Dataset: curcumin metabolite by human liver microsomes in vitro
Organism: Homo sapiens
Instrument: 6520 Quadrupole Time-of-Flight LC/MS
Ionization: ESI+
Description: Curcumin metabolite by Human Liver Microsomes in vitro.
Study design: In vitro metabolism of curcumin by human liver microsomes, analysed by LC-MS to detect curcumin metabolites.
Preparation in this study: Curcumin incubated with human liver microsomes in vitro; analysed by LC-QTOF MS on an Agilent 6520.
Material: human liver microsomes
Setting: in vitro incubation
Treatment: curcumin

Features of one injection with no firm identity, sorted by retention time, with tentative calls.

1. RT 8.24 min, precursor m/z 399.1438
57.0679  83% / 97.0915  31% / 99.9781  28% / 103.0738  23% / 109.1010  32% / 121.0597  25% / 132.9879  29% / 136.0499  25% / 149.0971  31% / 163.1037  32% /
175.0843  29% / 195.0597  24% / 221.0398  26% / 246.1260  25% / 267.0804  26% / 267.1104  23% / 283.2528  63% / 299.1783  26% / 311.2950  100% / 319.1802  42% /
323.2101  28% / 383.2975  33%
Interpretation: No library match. Formula: undetermined. Fragments with one fitting formula: 109.1010 C8H13+.

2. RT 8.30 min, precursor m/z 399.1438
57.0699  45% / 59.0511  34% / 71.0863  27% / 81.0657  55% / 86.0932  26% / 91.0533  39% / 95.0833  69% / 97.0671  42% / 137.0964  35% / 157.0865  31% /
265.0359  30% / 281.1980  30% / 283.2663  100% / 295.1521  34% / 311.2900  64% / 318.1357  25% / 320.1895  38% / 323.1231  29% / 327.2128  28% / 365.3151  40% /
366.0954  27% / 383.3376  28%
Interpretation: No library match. Formula: undetermined. Fragments with one fitting formula: 157.0865 C8H13O3+, 137.0964 C9H13O+, 91.0533 C7H7+, 71.0863 C5H11+, 57.0699 C4H9+. Often a marker: 91.0533 (benzyl or tropylium); isomers are possible.

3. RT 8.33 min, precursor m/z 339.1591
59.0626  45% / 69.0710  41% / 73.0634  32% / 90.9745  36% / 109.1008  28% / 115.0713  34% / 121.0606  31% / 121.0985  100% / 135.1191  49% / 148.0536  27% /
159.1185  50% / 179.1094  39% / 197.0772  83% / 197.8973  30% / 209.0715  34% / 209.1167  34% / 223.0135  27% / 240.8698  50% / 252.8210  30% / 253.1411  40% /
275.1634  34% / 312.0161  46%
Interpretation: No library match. Formula: undetermined. Fragments with one fitting formula: 109.1008 C8H13+.

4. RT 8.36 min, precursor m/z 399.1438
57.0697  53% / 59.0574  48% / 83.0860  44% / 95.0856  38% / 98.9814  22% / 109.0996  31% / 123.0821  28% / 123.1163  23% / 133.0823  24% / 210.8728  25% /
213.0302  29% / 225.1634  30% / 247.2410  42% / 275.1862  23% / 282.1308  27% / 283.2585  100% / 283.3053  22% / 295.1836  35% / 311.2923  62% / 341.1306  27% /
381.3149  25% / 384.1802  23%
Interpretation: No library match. Formula: undetermined. Fragments with one fitting formula: 123.1163 C9H15+, 95.0856 C7H11+, 83.0860 C6H11+, 57.0697 C4H9+.

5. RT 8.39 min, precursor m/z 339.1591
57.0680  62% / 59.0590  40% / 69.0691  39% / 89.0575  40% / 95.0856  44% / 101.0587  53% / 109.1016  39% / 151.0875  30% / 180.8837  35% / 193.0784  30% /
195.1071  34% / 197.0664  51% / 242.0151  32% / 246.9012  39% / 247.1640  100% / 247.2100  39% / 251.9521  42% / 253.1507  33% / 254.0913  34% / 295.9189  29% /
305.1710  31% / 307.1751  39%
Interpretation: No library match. Formula: undetermined. Losses from the precursor: H2S to 305.1710. Fragments with one fitting formula: 109.1016 C8H13+, 95.0856 C7H11+, 69.0691 C5H9+.

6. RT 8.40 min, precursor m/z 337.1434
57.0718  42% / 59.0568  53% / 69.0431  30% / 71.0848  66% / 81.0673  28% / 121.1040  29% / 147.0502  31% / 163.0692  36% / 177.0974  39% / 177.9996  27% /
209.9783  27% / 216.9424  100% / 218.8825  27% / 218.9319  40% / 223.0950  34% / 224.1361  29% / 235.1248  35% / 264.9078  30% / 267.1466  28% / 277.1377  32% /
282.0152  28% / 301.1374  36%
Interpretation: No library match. Formula: undetermined. Fragments with one fitting formula: 71.0848 C5H11+.

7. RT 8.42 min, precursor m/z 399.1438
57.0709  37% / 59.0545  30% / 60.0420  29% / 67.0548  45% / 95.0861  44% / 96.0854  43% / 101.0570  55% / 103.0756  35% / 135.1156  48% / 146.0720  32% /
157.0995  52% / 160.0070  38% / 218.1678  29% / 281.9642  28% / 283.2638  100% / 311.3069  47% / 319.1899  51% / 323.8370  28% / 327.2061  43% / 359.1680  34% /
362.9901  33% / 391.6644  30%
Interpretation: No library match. Formula: undetermined. Fragments with one fitting formula: 135.1156 C10H15+, 103.0756 C5H11O2+, 95.0861 C7H11+, 67.0548 C5H7+.

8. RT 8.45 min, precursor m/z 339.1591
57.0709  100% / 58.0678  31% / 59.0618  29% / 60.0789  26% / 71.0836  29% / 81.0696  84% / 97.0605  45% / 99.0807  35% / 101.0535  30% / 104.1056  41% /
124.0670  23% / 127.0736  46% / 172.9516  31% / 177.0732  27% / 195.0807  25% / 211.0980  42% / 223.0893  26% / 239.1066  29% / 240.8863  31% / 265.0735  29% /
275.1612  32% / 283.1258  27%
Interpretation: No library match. Formula: undetermined. Fragments with one fitting formula: 99.0807 C6H11O+, 81.0696 C6H9+.

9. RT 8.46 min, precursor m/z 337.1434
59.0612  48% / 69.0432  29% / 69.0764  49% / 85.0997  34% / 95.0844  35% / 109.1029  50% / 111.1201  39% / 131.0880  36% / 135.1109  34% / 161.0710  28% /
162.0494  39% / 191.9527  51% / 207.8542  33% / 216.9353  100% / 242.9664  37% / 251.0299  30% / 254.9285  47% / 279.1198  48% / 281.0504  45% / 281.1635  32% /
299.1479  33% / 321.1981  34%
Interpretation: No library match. Formula: undetermined. Fragments with one fitting formula: 95.0844 C7H11+.

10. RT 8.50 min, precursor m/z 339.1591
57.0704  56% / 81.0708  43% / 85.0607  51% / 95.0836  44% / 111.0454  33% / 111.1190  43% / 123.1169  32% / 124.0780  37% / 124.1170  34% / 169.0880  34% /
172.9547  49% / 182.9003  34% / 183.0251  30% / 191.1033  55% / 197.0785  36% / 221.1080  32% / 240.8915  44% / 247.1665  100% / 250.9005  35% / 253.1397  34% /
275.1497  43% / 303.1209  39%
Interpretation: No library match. Formula: undetermined. Fragments with one fitting formula: 123.1169 C9H15+, 57.0704 C4H9+.

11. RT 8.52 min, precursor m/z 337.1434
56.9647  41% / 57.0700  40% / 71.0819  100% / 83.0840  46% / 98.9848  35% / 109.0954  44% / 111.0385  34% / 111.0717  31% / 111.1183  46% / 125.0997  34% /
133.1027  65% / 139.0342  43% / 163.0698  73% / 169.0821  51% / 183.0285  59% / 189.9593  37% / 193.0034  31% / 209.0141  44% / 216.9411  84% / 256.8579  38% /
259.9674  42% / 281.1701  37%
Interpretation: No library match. Formula: undetermined. Fragments with one fitting formula: 57.0700 C4H9+.

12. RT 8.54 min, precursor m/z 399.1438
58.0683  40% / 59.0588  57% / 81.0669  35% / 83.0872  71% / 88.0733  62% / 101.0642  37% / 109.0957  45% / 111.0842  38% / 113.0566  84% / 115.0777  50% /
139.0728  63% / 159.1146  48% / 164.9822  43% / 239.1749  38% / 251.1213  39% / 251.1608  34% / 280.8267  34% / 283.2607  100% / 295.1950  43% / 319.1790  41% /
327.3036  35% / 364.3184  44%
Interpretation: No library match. Formula: undetermined.

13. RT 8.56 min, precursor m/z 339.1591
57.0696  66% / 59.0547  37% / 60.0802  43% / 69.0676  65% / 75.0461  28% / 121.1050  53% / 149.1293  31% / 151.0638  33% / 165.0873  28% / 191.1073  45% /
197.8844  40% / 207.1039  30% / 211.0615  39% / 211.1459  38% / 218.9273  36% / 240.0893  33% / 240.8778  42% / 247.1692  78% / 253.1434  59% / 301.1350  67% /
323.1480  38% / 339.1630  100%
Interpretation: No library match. Formula: undetermined. Fragments with one fitting formula: 60.0802 C3H10N+, 57.0696 C4H9+.

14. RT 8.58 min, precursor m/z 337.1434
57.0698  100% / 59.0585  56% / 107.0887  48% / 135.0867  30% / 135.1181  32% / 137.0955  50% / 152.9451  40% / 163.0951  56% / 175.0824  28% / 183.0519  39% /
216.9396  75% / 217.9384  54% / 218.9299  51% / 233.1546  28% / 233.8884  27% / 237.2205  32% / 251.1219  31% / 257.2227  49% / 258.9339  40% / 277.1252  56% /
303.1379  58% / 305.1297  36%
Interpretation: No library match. Formula: undetermined. Fragments with one fitting formula: 57.0698 C4H9+.

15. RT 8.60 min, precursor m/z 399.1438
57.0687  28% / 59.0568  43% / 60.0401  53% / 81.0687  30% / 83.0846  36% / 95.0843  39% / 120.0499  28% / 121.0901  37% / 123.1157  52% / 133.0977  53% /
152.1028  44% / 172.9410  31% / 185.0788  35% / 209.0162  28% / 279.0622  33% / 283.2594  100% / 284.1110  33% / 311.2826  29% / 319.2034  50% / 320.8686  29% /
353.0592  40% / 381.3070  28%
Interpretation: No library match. Formula: undetermined. Fragments with one fitting formula: 123.1157 C9H15+, 83.0846 C6H11+, 57.0687 C4H9+.

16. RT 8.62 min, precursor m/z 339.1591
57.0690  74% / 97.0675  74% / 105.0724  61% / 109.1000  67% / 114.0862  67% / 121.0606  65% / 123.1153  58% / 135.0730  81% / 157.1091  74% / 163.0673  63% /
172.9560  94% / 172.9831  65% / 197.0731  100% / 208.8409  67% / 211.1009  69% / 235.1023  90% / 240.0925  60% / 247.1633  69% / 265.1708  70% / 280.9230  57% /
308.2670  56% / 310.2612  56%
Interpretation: Best ion formula, uncertain: C21H23O4+. This scan alone may not settle the call. Some main peaks are unassigned, so the spectrum may be mixed.

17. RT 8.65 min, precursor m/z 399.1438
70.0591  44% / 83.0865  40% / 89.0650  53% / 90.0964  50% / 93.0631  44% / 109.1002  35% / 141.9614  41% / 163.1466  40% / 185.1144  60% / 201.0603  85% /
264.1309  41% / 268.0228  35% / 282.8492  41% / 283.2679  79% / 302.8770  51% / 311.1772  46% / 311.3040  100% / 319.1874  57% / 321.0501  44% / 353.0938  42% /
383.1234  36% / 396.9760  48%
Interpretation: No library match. Formula: undetermined. Losses from the precursor: SO3 to 319.1874. Fragments with one fitting formula: 109.1002 C8H13+.

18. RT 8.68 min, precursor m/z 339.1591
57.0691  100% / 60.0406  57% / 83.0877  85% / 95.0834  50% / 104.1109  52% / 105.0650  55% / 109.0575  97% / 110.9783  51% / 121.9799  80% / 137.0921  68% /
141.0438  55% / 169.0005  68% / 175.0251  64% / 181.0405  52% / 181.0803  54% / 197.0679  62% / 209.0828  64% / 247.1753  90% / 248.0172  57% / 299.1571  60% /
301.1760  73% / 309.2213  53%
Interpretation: Best ion formula, uncertain: C21H23O4+. This scan alone may not settle the call. Some main peaks are unassigned, so the spectrum may be mixed.

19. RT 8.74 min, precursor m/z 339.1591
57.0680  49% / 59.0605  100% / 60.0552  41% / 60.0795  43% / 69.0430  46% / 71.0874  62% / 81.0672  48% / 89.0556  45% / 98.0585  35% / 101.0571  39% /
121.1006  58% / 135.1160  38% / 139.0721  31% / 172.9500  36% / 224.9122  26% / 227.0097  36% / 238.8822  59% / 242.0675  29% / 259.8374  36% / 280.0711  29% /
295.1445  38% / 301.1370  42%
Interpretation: Best ion formula, uncertain: C21H23O4+. This scan alone may not settle the call. Some main peaks are unassigned, so the spectrum may be mixed.

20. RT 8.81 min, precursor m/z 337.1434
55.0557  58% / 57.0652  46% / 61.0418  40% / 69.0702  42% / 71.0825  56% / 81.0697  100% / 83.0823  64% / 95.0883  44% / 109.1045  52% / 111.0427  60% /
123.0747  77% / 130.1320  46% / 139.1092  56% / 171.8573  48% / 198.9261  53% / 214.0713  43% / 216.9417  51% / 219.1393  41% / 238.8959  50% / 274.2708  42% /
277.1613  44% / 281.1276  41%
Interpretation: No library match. Formula: undetermined. Fragments with one fitting formula: 81.0697 C6H9+, 69.0702 C5H9+.

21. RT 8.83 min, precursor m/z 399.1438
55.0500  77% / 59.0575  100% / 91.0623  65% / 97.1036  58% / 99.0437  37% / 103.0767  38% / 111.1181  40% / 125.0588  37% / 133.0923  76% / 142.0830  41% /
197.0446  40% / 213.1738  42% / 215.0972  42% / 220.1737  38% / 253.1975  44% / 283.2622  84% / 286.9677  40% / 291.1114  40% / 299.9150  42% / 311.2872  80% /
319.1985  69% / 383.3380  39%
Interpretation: Best ion formula, uncertain: C22H23O7+. Some main peaks are unassigned, so the spectrum may be mixed.

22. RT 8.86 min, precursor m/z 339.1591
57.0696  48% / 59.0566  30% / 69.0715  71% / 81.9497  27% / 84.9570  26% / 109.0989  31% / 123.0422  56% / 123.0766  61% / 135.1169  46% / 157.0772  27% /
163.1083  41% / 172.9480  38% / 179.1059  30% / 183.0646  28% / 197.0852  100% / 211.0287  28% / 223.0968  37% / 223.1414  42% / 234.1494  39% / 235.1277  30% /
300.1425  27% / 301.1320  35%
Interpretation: Best ion formula, uncertain: C21H23O4+. This scan alone may not settle the call. Some main peaks are unassigned, so the spectrum may be mixed.
